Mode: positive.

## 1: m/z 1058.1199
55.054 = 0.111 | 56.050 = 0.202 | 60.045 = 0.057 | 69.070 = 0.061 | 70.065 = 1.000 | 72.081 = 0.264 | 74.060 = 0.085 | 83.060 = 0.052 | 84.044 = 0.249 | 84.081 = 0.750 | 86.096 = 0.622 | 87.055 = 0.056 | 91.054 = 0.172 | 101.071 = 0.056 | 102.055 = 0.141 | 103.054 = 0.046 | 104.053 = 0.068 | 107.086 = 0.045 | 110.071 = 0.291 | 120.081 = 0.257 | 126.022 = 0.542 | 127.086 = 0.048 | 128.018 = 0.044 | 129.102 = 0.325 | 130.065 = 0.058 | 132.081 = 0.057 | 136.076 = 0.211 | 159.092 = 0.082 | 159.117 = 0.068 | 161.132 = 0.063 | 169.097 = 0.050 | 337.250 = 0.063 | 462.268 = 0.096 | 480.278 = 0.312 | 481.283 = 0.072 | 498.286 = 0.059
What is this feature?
Small ions: 169.097 C8H13N2O2+, 161.132 C12H17+, 159.117 C12H15+, 159.092 C10H11N2+, 136.076 C8H10NO+, 132.081 C9H10N+, 130.065 C9H8N+, 129.102 C6H13N2O+, 120.081 C8H10N+, 110.071 C5H8N3+, 102.055 C4H8NO2+, 101.071 C4H9N2O+, 91.054 C7H7+, 87.055 C3H7N2O+, 86.096 C5H12N+, 84.081 C5H10N+, 84.044 C4H6NO+, 83.060 C4H7N2+, 74.060 C3H8NO+, 72.081 C4H10N+, 70.065 C4H8N+, 69.070 C5H9+, 60.045 C2H6NO+, 56.050 C3H6N+, 55.054 C4H7+. Eluted at 306 s.

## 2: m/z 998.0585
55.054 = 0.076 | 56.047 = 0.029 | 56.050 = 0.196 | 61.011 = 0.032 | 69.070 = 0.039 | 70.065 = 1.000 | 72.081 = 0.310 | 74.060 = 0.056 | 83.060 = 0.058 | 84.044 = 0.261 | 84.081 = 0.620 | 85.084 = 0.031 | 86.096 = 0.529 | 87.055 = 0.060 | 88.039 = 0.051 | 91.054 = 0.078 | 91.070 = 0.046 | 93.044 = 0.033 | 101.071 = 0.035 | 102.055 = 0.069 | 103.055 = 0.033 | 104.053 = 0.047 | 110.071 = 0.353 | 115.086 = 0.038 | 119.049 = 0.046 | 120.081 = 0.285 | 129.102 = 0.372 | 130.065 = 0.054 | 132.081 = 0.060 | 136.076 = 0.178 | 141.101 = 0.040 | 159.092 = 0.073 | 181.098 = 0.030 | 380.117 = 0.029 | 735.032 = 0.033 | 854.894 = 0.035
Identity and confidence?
Small ions: 159.092 C10H11N2+, 136.076 C8H10NO+, 132.081 C9H10N+, 130.065 C9H8N+, 129.102 C6H13N2O+, 120.081 C8H10N+, 110.071 C5H8N3+, 102.055 C4H8NO2+, 91.054 C7H7+, 88.039 C3H6NO2+, 87.055 C3H7N2O+, 86.096 C5H12N+, 84.081 C5H10N+, 84.044 C4H6NO+, 83.060 C4H7N2+, 74.060 C3H8NO+, 72.081 C4H10N+, 70.065 C4H8N+, 56.050 C3H6N+, 55.054 C4H7+. Eluted at 307 s.

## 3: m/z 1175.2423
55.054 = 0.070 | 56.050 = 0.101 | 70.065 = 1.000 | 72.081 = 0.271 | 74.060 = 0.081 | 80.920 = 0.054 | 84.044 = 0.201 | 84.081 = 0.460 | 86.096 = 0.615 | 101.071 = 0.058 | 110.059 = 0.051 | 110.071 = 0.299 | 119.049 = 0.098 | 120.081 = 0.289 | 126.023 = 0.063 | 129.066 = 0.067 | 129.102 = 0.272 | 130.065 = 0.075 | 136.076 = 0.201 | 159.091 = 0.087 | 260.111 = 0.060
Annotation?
Small ions: 159.091 C10H11N2+, 136.076 C8H10NO+, 130.065 C9H8N+, 129.102 C6H13N2O+, 129.066 C5H9N2O2+, 120.081 C8H10N+, 110.071 C5H8N3+, 101.071 C4H9N2O+, 86.096 C5H12N+, 84.081 C5H10N+, 84.044 C4H6NO+, 74.060 C3H8NO+, 72.081 C4H10N+, 70.065 C4H8N+, 56.050 C3H6N+, 55.054 C4H7+. Eluted at 307 s.

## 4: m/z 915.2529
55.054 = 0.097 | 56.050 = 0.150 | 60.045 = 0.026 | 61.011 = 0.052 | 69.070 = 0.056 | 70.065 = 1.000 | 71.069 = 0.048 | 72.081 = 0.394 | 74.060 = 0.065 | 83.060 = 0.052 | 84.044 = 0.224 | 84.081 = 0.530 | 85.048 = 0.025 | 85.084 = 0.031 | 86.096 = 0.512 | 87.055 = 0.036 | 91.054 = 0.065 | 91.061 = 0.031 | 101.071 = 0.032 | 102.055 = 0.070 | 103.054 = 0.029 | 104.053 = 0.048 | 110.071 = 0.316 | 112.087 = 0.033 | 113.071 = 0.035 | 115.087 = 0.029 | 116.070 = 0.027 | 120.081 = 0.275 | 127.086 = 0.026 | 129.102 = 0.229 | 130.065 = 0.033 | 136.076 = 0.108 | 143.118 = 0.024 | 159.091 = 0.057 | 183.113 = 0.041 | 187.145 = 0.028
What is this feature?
Small ions: 159.091 C10H11N2+, 136.076 C8H10NO+, 129.102 C6H13N2O+, 120.081 C8H10N+, 110.071 C5H8N3+, 102.055 C4H8NO2+, 91.054 C7H7+, 86.096 C5H12N+, 84.081 C5H10N+, 84.044 C4H6NO+, 83.060 C4H7N2+, 74.060 C3H8NO+, 72.081 C4H10N+, 70.065 C4H8N+, 69.070 C5H9+, 56.050 C3H6N+, 55.054 C4H7+. Eluted at 309 s.

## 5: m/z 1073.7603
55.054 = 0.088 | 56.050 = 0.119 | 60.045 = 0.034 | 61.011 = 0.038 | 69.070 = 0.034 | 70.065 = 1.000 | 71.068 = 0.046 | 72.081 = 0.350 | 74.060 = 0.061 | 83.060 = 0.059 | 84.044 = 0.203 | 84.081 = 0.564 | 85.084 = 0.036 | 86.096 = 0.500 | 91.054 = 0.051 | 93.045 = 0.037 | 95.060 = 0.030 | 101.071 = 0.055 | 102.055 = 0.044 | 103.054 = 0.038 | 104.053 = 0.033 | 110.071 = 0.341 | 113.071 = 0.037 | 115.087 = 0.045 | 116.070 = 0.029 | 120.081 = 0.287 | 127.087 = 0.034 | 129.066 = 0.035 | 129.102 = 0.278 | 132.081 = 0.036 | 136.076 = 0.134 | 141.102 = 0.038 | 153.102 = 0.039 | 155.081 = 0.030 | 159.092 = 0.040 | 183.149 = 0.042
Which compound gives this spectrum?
Small ions: 136.076 C8H10NO+, 129.102 C6H13N2O+, 120.081 C8H10N+, 110.071 C5H8N3+, 101.071 C4H9N2O+, 91.054 C7H7+, 86.096 C5H12N+, 84.081 C5H10N+, 84.044 C4H6NO+, 83.060 C4H7N2+, 74.060 C3H8NO+, 72.081 C4H10N+, 70.065 C4H8N+, 56.050 C3H6N+, 55.054 C4H7+. Eluted at 309 s.

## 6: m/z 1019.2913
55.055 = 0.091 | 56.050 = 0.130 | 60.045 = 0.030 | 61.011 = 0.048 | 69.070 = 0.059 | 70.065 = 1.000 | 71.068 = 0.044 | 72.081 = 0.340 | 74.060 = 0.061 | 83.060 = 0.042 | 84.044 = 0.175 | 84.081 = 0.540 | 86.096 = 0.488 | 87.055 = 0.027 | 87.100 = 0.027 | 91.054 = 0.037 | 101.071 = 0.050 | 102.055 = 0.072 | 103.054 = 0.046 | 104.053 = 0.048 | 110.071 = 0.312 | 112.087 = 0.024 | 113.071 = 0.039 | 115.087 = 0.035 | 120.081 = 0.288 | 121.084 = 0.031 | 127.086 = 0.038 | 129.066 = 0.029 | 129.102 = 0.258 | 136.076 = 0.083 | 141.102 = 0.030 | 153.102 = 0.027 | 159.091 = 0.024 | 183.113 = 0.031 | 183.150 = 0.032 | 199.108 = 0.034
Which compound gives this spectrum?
Small ions: 136.076 C8H10NO+, 129.102 C6H13N2O+, 120.081 C8H10N+, 110.071 C5H8N3+, 102.055 C4H8NO2+, 101.071 C4H9N2O+, 86.096 C5H12N+, 84.081 C5H10N+, 84.044 C4H6NO+, 74.060 C3H8NO+, 72.081 C4H10N+, 70.065 C4H8N+, 69.070 C5H9+, 56.050 C3H6N+, 55.055 C4H7+. Eluted at 310 s.

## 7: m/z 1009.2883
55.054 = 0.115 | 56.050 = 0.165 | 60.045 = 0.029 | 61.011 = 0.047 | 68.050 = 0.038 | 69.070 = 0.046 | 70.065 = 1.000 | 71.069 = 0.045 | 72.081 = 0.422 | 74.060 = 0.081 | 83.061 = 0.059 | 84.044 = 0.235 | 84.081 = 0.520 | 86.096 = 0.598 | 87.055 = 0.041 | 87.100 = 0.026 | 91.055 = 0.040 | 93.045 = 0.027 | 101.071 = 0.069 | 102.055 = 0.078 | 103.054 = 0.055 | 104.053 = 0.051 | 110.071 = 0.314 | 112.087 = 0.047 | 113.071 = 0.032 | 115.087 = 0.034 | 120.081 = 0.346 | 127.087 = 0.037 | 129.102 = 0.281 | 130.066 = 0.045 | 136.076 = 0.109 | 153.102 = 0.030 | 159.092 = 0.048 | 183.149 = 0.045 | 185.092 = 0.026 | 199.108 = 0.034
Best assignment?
Small ions: 136.076 C8H10NO+, 129.102 C6H13N2O+, 120.081 C8H10N+, 110.071 C5H8N3+, 103.054 C8H7+, 102.055 C4H8NO2+, 101.071 C4H9N2O+, 86.096 C5H12N+, 84.081 C5H10N+, 84.044 C4H6NO+, 83.061 C4H7N2+, 74.060 C3H8NO+, 72.081 C4H10N+, 70.065 C4H8N+, 56.050 C3H6N+, 55.054 C4H7+. Eluted at 310 s.

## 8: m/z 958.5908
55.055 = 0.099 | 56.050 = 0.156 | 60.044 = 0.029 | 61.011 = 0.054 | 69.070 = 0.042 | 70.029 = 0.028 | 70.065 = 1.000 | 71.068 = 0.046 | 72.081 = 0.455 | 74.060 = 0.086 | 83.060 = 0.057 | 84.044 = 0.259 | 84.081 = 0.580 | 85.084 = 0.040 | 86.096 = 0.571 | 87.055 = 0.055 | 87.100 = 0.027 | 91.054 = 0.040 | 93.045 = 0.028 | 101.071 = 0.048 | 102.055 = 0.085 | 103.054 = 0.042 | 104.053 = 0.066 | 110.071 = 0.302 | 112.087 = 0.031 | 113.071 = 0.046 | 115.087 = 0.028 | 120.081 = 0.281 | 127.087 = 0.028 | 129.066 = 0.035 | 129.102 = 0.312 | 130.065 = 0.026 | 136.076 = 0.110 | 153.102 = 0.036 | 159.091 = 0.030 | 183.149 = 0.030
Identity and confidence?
Small ions: 136.076 C8H10NO+, 129.102 C6H13N2O+, 120.081 C8H10N+, 110.071 C5H8N3+, 102.055 C4H8NO2+, 87.055 C3H7N2O+, 86.096 C5H12N+, 84.081 C5H10N+, 84.044 C4H6NO+, 83.060 C4H7N2+, 74.060 C3H8NO+, 72.081 C4H10N+, 70.065 C4H8N+, 56.050 C3H6N+, 55.055 C4H7+. Eluted at 310 s.

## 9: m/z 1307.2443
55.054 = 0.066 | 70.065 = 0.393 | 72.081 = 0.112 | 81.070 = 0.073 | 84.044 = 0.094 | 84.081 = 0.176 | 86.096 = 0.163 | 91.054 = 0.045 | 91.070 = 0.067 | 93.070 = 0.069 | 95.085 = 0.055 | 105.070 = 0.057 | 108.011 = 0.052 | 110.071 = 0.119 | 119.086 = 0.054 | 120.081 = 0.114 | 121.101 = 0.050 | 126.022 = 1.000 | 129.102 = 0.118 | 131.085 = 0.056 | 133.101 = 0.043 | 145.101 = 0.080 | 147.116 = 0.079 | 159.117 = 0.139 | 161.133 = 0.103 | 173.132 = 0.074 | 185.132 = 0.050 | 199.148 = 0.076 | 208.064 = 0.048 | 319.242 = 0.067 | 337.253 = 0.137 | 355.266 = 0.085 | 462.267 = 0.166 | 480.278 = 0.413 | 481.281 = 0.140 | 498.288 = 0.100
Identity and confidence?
Small ions: 173.132 C13H17+, 161.133 C12H17+, 159.117 C12H15+, 147.116 C11H15+, 145.101 C11H13+, 131.085 C10H11+, 129.102 C6H13N2O+, 121.101 C9H13+, 120.081 C8H10N+, 119.086 C9H11+, 110.071 C5H8N3+, 105.070 C8H9+, 95.085 C7H11+, 93.070 C7H9+, 86.096 C5H12N+, 84.081 C5H10N+, 84.044 C4H6NO+, 81.070 C6H9+, 72.081 C4H10N+, 70.065 C4H8N+, 55.054 C4H7+. Eluted at 311 s.

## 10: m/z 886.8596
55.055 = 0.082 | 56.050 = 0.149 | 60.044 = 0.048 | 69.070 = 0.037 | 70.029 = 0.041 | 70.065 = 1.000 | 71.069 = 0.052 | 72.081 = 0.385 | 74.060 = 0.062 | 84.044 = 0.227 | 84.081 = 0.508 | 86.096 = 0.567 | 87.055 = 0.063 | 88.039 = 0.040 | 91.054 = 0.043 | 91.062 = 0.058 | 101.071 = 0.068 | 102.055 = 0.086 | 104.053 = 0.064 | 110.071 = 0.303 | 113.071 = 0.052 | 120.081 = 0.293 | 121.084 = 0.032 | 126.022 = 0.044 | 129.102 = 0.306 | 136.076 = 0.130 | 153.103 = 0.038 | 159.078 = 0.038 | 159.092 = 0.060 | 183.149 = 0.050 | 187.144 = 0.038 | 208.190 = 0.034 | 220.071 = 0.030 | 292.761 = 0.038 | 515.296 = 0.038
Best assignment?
Small ions: 159.092 C10H11N2+, 136.076 C8H10NO+, 129.102 C6H13N2O+, 120.081 C8H10N+, 113.071 C5H9N2O+, 110.071 C5H8N3+, 102.055 C4H8NO2+, 101.071 C4H9N2O+, 87.055 C3H7N2O+, 86.096 C5H12N+, 84.081 C5H10N+, 84.044 C4H6NO+, 74.060 C3H8NO+, 72.081 C4H10N+, 70.065 C4H8N+, 56.050 C3H6N+, 55.055 C4H7+. Eluted at 311 s.

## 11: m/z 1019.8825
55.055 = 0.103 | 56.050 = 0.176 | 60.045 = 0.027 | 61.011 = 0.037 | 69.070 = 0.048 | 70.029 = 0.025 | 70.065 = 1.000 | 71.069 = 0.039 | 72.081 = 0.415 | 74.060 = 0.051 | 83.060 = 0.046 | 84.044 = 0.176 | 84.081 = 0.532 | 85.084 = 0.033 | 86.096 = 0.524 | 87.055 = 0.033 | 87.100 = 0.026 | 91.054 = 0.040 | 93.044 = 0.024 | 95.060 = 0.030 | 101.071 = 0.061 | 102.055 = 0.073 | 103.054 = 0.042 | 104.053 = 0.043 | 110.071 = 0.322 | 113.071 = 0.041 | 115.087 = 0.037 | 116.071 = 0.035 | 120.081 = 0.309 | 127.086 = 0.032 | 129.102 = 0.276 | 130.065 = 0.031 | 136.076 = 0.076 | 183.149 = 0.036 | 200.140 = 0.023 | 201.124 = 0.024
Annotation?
Small ions: 136.076 C8H10NO+, 129.102 C6H13N2O+, 120.081 C8H10N+, 110.071 C5H8N3+, 102.055 C4H8NO2+, 101.071 C4H9N2O+, 86.096 C5H12N+, 84.081 C5H10N+, 84.044 C4H6NO+, 74.060 C3H8NO+, 72.081 C4H10N+, 70.065 C4H8N+, 56.050 C3H6N+, 55.055 C4H7+. Eluted at 312 s.

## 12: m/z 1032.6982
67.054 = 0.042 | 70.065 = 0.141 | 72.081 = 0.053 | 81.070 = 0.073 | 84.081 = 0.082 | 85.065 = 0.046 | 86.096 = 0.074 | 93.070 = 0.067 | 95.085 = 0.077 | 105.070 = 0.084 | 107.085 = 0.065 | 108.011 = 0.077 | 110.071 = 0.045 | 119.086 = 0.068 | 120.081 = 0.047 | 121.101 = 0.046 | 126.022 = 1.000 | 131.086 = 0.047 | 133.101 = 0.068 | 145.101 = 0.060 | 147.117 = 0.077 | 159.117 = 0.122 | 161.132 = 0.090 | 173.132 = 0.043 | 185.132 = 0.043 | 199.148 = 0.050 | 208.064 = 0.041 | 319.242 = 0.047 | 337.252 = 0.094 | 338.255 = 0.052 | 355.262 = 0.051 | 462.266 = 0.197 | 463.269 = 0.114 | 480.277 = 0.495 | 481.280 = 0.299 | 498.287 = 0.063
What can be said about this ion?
Small ions: 161.132 C12H17+, 159.117 C12H15+, 147.117 C11H15+, 145.101 C11H13+, 133.101 C10H13+, 119.086 C9H11+, 107.085 C8H11+, 105.070 C8H9+, 95.085 C7H11+, 93.070 C7H9+, 86.096 C5H12N+, 84.081 C5H10N+, 81.070 C6H9+, 72.081 C4H10N+, 70.065 C4H8N+. Eluted at 313 s.

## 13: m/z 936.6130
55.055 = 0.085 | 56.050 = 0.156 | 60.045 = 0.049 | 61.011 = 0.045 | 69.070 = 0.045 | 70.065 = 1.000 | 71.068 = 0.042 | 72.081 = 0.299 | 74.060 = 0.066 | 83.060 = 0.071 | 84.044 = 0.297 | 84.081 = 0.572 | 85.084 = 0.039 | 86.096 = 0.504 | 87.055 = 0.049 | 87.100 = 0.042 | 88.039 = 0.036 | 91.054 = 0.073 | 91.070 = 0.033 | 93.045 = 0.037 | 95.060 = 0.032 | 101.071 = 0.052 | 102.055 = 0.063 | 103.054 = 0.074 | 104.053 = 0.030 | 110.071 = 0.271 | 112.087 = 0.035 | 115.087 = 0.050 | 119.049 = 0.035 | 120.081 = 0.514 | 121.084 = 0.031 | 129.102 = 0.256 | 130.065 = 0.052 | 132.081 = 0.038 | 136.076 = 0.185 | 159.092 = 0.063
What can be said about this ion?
Small ions: 159.092 C10H11N2+, 136.076 C8H10NO+, 130.065 C9H8N+, 129.102 C6H13N2O+, 120.081 C8H10N+, 110.071 C5H8N3+, 103.054 C8H7+, 102.055 C4H8NO2+, 101.071 C4H9N2O+, 91.054 C7H7+, 86.096 C5H12N+, 84.081 C5H10N+, 84.044 C4H6NO+, 83.060 C4H7N2+, 74.060 C3H8NO+, 72.081 C4H10N+, 70.065 C4H8N+, 56.050 C3H6N+, 55.055 C4H7+. Eluted at 315 s.

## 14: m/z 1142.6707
55.054 = 0.059 <C4H7+> | 56.050 = 0.123 <C3H6N+> | 60.045 = 0.038 | 64.900 = 0.040 | 70.065 = 1.000 <C4H8N+> | 72.081 = 0.277 <C4H10N+> | 74.060 = 0.065 <C3H8NO+> | 83.060 = 0.045 <C4H7N2+> | 84.044 = 0.222 <C4H6NO+> | 84.081 = 0.559 <C5H10N+> | 86.096 = 0.488 <C5H12N+> | 92.923 = 0.047 | 93.045 = 0.069 <C5H5N2+> | 101.071 = 0.067 <C4H9N2O+> | 103.054 = 0.070 <C8H7+> | 110.071 = 0.345 <C5H8N3+> | 120.081 = 0.405 <C8H10N+> | 129.102 = 0.208 <C6H13N2O+> | 132.080 = 0.058 <C9H10N+> | 136.076 = 0.157 <C8H10NO+> | 159.092 = 0.102 <C10H11N2+> | 637.307 = 0.058 | 693.713 = 0.054 | 704.631 = 0.058 | 912.723 = 0.063
Annotation?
Tentative composition C58H88N13O11+. Eluted at 315 s.

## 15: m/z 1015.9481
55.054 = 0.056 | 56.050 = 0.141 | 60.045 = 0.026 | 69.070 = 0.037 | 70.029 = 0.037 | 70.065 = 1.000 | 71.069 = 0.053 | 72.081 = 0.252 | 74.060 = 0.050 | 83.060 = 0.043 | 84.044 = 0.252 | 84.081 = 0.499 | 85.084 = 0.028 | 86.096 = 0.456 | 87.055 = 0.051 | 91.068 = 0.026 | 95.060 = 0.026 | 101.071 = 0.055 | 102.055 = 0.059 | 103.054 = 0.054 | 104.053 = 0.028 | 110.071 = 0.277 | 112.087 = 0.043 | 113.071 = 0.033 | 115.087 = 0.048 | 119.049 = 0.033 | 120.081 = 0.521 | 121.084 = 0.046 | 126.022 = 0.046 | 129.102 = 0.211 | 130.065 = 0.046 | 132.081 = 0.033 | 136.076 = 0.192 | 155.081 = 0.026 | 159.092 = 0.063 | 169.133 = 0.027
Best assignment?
Small ions: 159.092 C10H11N2+, 136.076 C8H10NO+, 129.102 C6H13N2O+, 120.081 C8H10N+, 110.071 C5H8N3+, 103.054 C8H7+, 102.055 C4H8NO2+, 101.071 C4H9N2O+, 87.055 C3H7N2O+, 86.096 C5H12N+, 84.081 C5H10N+, 84.044 C4H6NO+, 72.081 C4H10N+, 70.065 C4H8N+, 56.050 C3H6N+, 55.054 C4H7+. Eluted at 315 s.

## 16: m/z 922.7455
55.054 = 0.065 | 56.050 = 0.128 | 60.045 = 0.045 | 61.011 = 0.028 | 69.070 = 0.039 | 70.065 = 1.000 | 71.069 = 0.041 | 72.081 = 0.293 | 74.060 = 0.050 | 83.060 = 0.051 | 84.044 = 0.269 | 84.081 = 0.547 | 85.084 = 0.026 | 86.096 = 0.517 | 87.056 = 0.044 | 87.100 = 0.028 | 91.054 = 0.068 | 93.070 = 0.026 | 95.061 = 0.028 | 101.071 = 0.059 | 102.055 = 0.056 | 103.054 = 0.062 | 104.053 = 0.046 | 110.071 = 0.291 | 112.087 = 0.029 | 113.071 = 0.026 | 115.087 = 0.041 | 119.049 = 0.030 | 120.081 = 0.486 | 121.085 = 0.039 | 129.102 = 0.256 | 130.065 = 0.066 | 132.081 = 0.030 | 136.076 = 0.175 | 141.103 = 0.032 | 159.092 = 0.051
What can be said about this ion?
Small ions: 136.076 C8H10NO+, 130.065 C9H8N+, 129.102 C6H13N2O+, 120.081 C8H10N+, 110.071 C5H8N3+, 103.054 C8H7+, 102.055 C4H8NO2+, 101.071 C4H9N2O+, 91.054 C7H7+, 86.096 C5H12N+, 84.081 C5H10N+, 84.044 C4H6NO+, 83.060 C4H7N2+, 72.081 C4H10N+, 70.065 C4H8N+, 56.050 C3H6N+, 55.054 C4H7+. Eluted at 316 s.

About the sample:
Organism: Mus musculus
Acquired on: Q Exactive
Preparation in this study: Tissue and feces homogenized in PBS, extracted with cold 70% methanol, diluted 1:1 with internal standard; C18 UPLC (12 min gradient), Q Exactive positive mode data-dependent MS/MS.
Extract: 70% methanol
Material: liver
Dataset: BAAT knockout mouse metabolome
Accession: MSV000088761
